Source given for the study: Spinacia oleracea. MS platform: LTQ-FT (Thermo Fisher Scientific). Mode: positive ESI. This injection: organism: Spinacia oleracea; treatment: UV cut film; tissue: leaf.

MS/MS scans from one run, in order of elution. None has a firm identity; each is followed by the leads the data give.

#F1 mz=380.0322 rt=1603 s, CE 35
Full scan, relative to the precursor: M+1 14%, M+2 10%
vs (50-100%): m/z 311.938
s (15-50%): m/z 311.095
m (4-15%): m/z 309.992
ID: Likely inorganic or metal-containing ion. This scan alone may not settle the call.

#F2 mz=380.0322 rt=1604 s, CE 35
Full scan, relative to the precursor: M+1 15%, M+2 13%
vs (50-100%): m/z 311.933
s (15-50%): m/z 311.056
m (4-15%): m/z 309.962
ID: Likely inorganic or metal-containing ion. This scan alone may not settle the call.

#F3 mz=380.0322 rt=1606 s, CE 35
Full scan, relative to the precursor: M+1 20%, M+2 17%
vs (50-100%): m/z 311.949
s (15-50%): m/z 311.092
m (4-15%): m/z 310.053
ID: Likely inorganic or metal-containing ion. This scan alone may not settle the call.

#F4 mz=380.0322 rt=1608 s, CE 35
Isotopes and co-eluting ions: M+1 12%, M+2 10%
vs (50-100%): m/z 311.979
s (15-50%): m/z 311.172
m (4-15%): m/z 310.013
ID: Likely inorganic or metal-containing ion. This scan alone may not settle the call.

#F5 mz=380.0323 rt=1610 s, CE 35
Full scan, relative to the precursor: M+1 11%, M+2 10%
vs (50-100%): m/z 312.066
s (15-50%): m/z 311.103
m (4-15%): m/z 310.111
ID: Likely inorganic or metal-containing ion. This scan alone may not settle the call.

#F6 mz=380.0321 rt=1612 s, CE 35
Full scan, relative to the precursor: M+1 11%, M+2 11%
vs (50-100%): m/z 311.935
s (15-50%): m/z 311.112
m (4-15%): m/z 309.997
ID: Likely inorganic or metal-containing ion. This scan alone may not settle the call.

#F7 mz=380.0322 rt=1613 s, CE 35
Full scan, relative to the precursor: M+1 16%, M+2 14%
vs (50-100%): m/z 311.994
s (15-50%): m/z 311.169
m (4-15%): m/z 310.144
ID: Likely inorganic or metal-containing ion. This scan alone may not settle the call.

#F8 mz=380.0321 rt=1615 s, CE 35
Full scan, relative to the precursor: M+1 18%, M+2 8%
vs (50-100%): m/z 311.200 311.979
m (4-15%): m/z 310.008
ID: Likely inorganic or metal-containing ion. This scan alone may not settle the call.

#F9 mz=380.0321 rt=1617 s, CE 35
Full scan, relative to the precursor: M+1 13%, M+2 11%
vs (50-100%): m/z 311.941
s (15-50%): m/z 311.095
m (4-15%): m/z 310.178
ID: Likely inorganic or metal-containing ion. This scan alone may not settle the call.

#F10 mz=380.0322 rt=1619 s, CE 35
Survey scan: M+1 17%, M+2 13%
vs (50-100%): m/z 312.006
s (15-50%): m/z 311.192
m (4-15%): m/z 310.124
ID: Likely inorganic or metal-containing ion. This scan alone may not settle the call.

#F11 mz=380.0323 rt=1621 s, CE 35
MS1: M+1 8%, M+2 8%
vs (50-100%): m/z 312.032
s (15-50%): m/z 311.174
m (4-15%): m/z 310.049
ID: Likely inorganic or metal-containing ion. This scan alone may not settle the call.

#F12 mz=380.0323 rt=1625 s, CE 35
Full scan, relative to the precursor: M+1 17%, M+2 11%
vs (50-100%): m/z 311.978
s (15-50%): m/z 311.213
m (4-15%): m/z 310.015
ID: Likely inorganic or metal-containing ion. This scan alone may not settle the call.

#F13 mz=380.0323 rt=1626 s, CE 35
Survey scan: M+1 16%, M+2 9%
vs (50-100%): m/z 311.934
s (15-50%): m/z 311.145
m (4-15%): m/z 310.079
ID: Likely inorganic or metal-containing ion. This scan alone may not settle the call.

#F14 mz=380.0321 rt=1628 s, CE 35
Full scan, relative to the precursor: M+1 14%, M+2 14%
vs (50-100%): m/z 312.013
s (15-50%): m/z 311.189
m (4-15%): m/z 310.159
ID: Likely inorganic or metal-containing ion. This scan alone may not settle the call.

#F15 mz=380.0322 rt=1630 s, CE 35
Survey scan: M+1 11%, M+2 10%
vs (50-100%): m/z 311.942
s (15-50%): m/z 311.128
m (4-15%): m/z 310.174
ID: Likely inorganic or metal-containing ion. This scan alone may not settle the call.

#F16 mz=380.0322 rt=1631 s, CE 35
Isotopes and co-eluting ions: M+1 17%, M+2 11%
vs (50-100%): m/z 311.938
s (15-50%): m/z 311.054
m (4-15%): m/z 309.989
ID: Likely inorganic or metal-containing ion. This scan alone may not settle the call.

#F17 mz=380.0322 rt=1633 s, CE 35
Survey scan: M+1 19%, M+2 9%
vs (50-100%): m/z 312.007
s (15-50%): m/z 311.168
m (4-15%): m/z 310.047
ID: Likely inorganic or metal-containing ion. This scan alone may not settle the call.

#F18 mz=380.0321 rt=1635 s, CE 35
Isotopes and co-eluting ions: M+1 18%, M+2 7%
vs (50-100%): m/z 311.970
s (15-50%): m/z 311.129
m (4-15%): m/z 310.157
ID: Likely inorganic or metal-containing ion. This scan alone may not settle the call.

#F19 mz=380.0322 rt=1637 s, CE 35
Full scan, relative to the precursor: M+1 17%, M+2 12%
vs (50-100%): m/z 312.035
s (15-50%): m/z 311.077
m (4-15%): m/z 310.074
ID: Likely inorganic or metal-containing ion. This scan alone may not settle the call.

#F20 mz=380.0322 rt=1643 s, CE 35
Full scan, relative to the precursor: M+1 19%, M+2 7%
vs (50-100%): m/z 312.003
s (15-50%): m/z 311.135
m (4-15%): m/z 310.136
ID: Likely inorganic or metal-containing ion. This scan alone may not settle the call.

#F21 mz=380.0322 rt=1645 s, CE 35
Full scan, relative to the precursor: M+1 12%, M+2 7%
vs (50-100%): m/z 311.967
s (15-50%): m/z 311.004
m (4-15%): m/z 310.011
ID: Likely inorganic or metal-containing ion. This scan alone may not settle the call.

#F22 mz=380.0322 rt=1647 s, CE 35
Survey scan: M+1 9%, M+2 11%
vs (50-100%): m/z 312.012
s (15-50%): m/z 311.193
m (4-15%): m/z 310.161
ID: Likely inorganic or metal-containing ion. This scan alone may not settle the call.
